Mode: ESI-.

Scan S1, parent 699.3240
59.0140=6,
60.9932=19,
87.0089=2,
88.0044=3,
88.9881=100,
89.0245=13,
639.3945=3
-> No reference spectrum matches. Candidate ion formulas, none certain: C34H51O15- (85% of fragment height). Top candidate: [M-H]- of C34H52O15. If C34H51O15-: peaks explained: 89.0245 C3H5O3-, 88.9881 C2HO4-, 60.9932 CHO3-, 59.0140 C2H3O2-. CE 27.5.

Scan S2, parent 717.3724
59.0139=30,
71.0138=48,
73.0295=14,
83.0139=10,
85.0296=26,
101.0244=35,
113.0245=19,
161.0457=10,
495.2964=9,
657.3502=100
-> Likely formula C33H54O13 ([M+CH3COO]-, ion C35H57O15-). (p = 0.77). CE 27.5.
Peaks:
- 657.3502: C33H53O13- (loss of C2H4O2)
- 495.2964: C27H43O8-
- 161.0457: C6H9O5-
- 113.0245: C5H5O3-
- 101.0244: C4H5O3-
- 85.0296: C4H5O2-
- 83.0139: C4H3O2-
- 73.0295: C3H5O2-
- 71.0138: C3H3O2-
- 59.0139: C2H3O2-

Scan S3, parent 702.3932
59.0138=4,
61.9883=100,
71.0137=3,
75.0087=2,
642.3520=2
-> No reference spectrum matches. No formula scored well. CE 27.5.

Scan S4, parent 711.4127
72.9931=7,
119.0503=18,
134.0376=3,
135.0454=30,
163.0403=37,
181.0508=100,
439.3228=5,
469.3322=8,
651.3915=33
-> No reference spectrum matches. Candidate ion formulas, none certain: C41H59O10- (95% of fragment height); C42H55N4O6- (95% of fragment height). Precursor loses C2H4O2 to 651.3915. By mass alone: 72.9931 C2HO3-. CE 27.5.

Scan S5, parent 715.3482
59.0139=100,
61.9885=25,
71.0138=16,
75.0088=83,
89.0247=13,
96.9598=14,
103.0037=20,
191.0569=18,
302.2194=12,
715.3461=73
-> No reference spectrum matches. No formula scored well. By mass alone: 103.0037 C3H3O4-, 89.0247 C3H5O3-, 75.0088 C2H3O3-, 71.0138 C3H3O2-, 59.0139 C2H3O2-. CE 27.5.

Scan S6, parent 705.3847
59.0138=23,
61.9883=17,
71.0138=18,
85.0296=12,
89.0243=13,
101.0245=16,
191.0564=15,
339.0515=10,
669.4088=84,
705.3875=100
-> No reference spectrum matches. No formula scored well. Precursor loses HCl to 669.4088. By mass alone: 101.0245 C4H5O3-, 89.0243 C3H5O3-, 85.0296 C4H5O2-, 71.0138 C3H3O2-, 59.0138 C2H3O2-. Commonly read as 89.0243 (lactate), though other structures fit. CE 27.5.

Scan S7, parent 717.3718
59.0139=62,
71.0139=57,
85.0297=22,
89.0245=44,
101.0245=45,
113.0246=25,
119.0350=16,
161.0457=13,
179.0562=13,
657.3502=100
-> Likely formula C33H54O13 ([M+CH3COO]-, ion C35H57O15-). (p = 0.77). CE 27.5.
Peaks:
- 657.3502: C33H53O13- (loss of C2H4O2)
- 179.0562: C6H11O6-
- 161.0457: C6H9O5-
- 119.0350: C4H7O4-
- 113.0246: C5H5O3-
- 101.0245: C4H5O3-
- 89.0245: C3H5O3-
- 85.0297: C4H5O2-
- 71.0139: C3H3O2-
- 59.0139: C2H3O2-

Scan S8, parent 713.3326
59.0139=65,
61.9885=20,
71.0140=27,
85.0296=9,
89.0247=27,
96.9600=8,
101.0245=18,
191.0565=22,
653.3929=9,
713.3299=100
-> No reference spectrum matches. Candidate ion formulas, none certain: C42H49O10- (79% of fragment height); C30H53N2O17- (86% of fragment height). If C42H49O10-: fragment formulas: 191.0565 C7H11O6-, 101.0245 C4H5O3-, 89.0247 C3H5O3-, 85.0296 C4H5O2-, 71.0140 C3H3O2-, 59.0139 C2H3O2-. CE 27.5.

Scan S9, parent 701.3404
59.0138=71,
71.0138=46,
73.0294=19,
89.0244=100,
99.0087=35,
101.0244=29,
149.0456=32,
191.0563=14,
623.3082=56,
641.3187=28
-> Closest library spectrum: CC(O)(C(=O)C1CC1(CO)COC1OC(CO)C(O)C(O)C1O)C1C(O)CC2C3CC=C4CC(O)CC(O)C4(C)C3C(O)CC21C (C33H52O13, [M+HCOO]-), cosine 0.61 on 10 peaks; too weak to name it. Candidate ion formulas, none certain: C41H47F2N2O6- (100% of fragment height); C35H49N4O11- (100% of fragment height); C34H53O15- (97% of fragment height). Top candidate: [M-H]- of C41H48F2N2O6. If C41H47F2N2O6-: main product ions: 641.3187 C39H43F2N2O4-, 623.3082 C39H41F2N2O3-, 191.0563 C7H11O6-, 149.0456 C5H9O5-, 101.0244 C4H5O3-, 99.0087 C4H3O3-, 89.0244 C3H5O3-, 73.0294 C3H5O2-, 71.0138 C3H3O2-, 59.0138 C2H3O2-. Precursor loses C2H4O2 to 641.3187. CE 27.5.

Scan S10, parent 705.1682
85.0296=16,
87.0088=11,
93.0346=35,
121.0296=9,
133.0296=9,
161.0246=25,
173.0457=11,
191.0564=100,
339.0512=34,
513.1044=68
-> Ion formula probably C32H33O18-. (p = 0.83). CE 27.5.
Peaks:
- 513.1044: C25H21O12-
- 339.0512: C18H11O7-
- 191.0564: C7H11O6-
- 173.0457: C7H9O5-
- 161.0246: C9H5O3-
- 133.0296: C8H5O2-
- 121.0296: C7H5O2-
- 93.0346: C6H5O-
- 87.0088: C3H3O3-
- 85.0296: C4H5O2-

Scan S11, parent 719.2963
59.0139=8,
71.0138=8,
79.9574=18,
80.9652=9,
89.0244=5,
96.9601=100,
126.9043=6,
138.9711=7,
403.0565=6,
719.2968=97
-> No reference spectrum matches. Candidate ion formulas, none certain: C34H47N4O11S- (90% of fragment height). By mass alone: 71.0138 C3H3O2-, 59.0139 C2H3O2-. CE 27.5.

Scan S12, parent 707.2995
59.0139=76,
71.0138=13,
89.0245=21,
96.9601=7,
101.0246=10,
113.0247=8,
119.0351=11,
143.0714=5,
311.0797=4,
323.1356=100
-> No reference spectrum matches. Candidate ion formulas, none certain: C29H47N4O16- (95% of fragment height). By mass alone: 119.0351 C4H7O4-, 113.0247 C5H5O3-, 101.0246 C4H5O3-, 89.0245 C3H5O3-, 71.0138 C3H3O2-, 59.0139 C2H3O2-. Commonly read as 89.0245 (lactate), though other structures fit. CE 27.5.

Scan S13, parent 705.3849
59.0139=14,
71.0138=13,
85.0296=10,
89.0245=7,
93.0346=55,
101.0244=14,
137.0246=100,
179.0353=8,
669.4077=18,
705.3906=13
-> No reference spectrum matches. Candidate ion formulas, none certain: C38H57O12- (84% of fragment height). Top candidate: [M-H]- of C38H58O12. If C38H57O12-: fragments: 179.0353 C9H7O4-, 137.0246 C7H5O3-, 101.0244 C4H5O3-, 93.0346 C6H5O-, 89.0245 C3H5O3-, 85.0296 C4H5O2-, 71.0138 C3H3O2-, 59.0139 C2H3O2-. CE 27.5.

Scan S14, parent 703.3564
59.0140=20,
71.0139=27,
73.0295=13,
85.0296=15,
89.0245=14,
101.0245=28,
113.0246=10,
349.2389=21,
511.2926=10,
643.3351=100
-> Likely formula C32H52O13 ([M+CH3COO]-, ion C34H55O15-). (p = 0.87). CE 27.5.
Peaks:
- 643.3351: C32H51O13- (loss of C2H4O2)
- 511.2926: C27H43O9-
- 349.2389: C21H33O4-
- 113.0246: C5H5O3-
- 101.0245: C4H5O3-
- 89.0245: C3H5O3-
- 85.0296: C4H5O2-
- 73.0295: C3H5O2-
- 71.0139: C3H3O2-
- 59.0140: C2H3O2-

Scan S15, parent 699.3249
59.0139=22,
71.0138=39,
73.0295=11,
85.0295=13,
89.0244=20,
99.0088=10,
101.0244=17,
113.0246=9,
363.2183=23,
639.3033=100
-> Ion formula probably C34H51O15-. (p = 0.63). CE 27.5.
Peaks:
- 639.3033: C32H47O13- (loss of C2H4O2)
- 363.2183: C21H31O5-
- 113.0246: C5H5O3-
- 101.0244: C4H5O3-
- 99.0088: C4H3O3-
- 89.0244: C3H5O3-
- 85.0295: C4H5O2-
- 73.0295: C3H5O2-
- 71.0138: C3H3O2-
- 59.0139: C2H3O2-

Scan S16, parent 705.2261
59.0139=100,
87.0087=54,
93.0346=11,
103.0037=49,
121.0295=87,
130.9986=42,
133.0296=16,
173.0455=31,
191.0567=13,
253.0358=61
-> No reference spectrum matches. Candidate ion formulas, none certain: C30H41O19- (96% of fragment height). By mass alone: 173.0455 C7H9O5-, 103.0037 C3H3O4-, 93.0346 C6H5O-, 87.0087 C3H3O3-, 59.0139 C2H3O2-. CE 27.5.

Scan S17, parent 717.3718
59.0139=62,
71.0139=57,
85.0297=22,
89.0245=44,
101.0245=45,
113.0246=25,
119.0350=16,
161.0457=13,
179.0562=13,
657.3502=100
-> Likely formula C33H54O13 ([M+CH3COO]-, ion C35H57O15-). (p = 0.77). CE 27.5.
Peaks:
- 657.3502: C33H53O13- (loss of C2H4O2)
- 179.0562: C6H11O6-
- 161.0457: C6H9O5-
- 119.0350: C4H7O4-
- 113.0246: C5H5O3-
- 101.0245: C4H5O3-
- 89.0245: C3H5O3-
- 85.0297: C4H5O2-
- 71.0139: C3H3O2-
- 59.0139: C2H3O2-

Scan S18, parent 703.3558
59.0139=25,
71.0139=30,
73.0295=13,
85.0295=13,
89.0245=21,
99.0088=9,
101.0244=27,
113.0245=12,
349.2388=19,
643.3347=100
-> Likely formula C32H52O13 ([M+CH3COO]-, ion C34H55O15-). (p = 0.87). CE 27.5.
Peaks:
- 643.3347: C32H51O13- (loss of C2H4O2)
- 349.2388: C21H33O4-
- 113.0245: C5H5O3-
- 101.0244: C4H5O3-
- 99.0088: C4H3O3-
- 89.0245: C3H5O3-
- 85.0295: C4H5O2-
- 73.0295: C3H5O2-
- 71.0139: C3H3O2-
- 59.0139: C2H3O2-

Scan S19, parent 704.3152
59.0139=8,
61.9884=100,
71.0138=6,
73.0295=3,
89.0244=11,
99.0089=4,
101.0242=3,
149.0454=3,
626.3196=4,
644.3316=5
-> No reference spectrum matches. No formula scored well. By mass alone: 89.0244 C3H5O3-, 71.0138 C3H3O2-, 59.0139 C2H3O2-. CE 27.5.

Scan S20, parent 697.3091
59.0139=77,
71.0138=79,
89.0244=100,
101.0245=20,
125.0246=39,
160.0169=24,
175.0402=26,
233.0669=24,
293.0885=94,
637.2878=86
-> Ion formula probably C34H49O15-. (p = 0.63). CE 27.5.
Peaks:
- 637.2878: C32H45O13- (loss of C2H4O2)
- 293.0885: C11H17O9-
- 233.0669: C9H13O7-
- 175.0402: C10H7O3-
- 125.0246: C6H5O3-
- 101.0245: C4H5O3-
- 89.0244: C3H5O3-
- 71.0138: C3H3O2-
- 59.0139: C2H3O2-

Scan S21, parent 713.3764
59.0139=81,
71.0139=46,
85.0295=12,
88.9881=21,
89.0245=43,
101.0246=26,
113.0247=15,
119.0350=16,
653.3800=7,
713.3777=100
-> Likely formula C36H58O14 ([M-H]-, ion C36H57O14-). (p = 0.77). CE 27.5.
Peaks:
- 713.3777: precursor
- 119.0350: C4H7O4-
- 113.0247: C5H5O3-
- 101.0246: C4H5O3-
- 89.0245: C3H5O3-
- 88.9881: C2HO4-
- 85.0295: C4H5O2-
- 71.0139: C3H3O2-
- 59.0139: C2H3O2-

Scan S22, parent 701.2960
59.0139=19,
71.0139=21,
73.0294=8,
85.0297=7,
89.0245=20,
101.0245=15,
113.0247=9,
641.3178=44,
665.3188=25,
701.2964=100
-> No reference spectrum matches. No formula scored well. Precursor loses HCl to 665.3188. By mass alone: 113.0247 C5H5O3-, 101.0245 C4H5O3-, 89.0245 C3H5O3-, 85.0297 C4H5O2-, 73.0294 C3H5O2-, 71.0139 C3H3O2-, 59.0139 C2H3O2-. Commonly read as 113.0247 (hexuronic acid or hexose fragment), 89.0245 (lactate), though other structures fit. CE 27.5.

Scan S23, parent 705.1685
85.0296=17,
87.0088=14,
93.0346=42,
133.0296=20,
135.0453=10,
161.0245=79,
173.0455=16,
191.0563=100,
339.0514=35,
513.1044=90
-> Ion formula probably C32H33O18-. (p = 0.83). CE 27.5.
Peaks:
- 513.1044: C25H21O12-
- 339.0514: C18H11O7-
- 191.0563: C7H11O6-
- 173.0455: C7H9O5-
- 161.0245: C9H5O3-
- 135.0453: C8H7O2-
- 133.0296: C8H5O2-
- 93.0346: C6H5O-
- 87.0088: C3H3O3-
- 85.0296: C4H5O2-

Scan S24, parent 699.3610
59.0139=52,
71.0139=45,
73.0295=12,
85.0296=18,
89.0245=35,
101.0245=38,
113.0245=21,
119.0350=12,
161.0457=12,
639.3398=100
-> Ion formula probably C35H55O14-. (p = 0.51). CE 27.5.
Peaks:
- 639.3398: C33H51O12- (loss of C2H4O2)
- 161.0457: C6H9O5-
- 119.0350: C4H7O4-
- 113.0245: C5H5O3-
- 101.0245: C4H5O3-
- 89.0245: C3H5O3-
- 85.0296: C4H5O2-
- 73.0295: C3H5O2-
- 71.0139: C3H3O2-
- 59.0139: C2H3O2-

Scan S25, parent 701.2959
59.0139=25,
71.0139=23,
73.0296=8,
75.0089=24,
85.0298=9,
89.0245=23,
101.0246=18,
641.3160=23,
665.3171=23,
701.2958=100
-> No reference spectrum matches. No formula scored well. By mass alone: 101.0246 C4H5O3-, 89.0245 C3H5O3-, 85.0298 C4H5O2-, 75.0089 C2H3O3-, 73.0296 C3H5O2-, 71.0139 C3H3O2-, 59.0139 C2H3O2-. Commonly read as 89.0245 (lactate), though other structures fit. CE 27.5.

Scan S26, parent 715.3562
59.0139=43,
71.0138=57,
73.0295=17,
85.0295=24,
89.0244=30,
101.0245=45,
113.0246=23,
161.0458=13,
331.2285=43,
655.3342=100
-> Likely formula C33H52O13 ([M+CH3COO]-, ion C35H55O15-). (p = 0.76). CE 27.5.
Peaks:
- 655.3342: C33H51O13- (loss of C2H4O2)
- 331.2285: C21H31O3-
- 161.0458: C6H9O5-
- 113.0246: C5H5O3-
- 101.0245: C4H5O3-
- 89.0244: C3H5O3-
- 85.0295: C4H5O2-
- 73.0295: C3H5O2-
- 71.0138: C3H3O2-
- 59.0139: C2H3O2-

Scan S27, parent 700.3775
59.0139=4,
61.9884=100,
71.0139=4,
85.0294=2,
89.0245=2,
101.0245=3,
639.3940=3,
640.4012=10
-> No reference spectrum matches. Candidate ion formulas, none certain: C42H55NO6P- (100% of fragment height). CE 27.5.

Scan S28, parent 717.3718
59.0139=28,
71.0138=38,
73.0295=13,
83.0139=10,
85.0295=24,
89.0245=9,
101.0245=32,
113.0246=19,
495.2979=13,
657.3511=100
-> Likely formula C33H54O13 ([M+CH3COO]-, ion C35H57O15-). (p = 0.77). CE 27.5.
Peaks:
- 657.3511: C33H53O13- (loss of C2H4O2)
- 495.2979: C27H43O8-
- 113.0246: C5H5O3-
- 101.0245: C4H5O3-
- 89.0245: C3H5O3-
- 85.0295: C4H5O2-
- 83.0139: C4H3O2-
- 73.0295: C3H5O2-
- 71.0138: C3H3O2-
- 59.0139: C2H3O2-

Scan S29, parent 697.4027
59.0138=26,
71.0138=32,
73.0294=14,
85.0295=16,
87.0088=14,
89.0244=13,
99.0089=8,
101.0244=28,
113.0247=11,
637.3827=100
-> Ion formula probably C34H57N4O11-. (p = 0.51). CE 27.5.
Peaks:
- 637.3827: C32H53N4O9- (loss of C2H4O2)
- 113.0247: C5H5O3-
- 101.0244: C4H5O3-
- 99.0089: C4H3O3-
- 89.0244: C3H5O3-
- 87.0088: C3H3O3-
- 85.0295: C4H5O2-
- 73.0294: C3H5O2-
- 71.0138: C3H3O2-
- 59.0138: C2H3O2-

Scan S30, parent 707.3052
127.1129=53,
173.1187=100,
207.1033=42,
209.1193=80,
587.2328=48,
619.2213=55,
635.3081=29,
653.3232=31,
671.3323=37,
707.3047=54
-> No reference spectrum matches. No formula scored well. By mass alone: 173.1187 C9H17O3-, 127.1129 C8H15O-. CE 27.5.

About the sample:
Source given for the study: Crataegus pinnatifida
Instrument: Q Exactive
Dataset: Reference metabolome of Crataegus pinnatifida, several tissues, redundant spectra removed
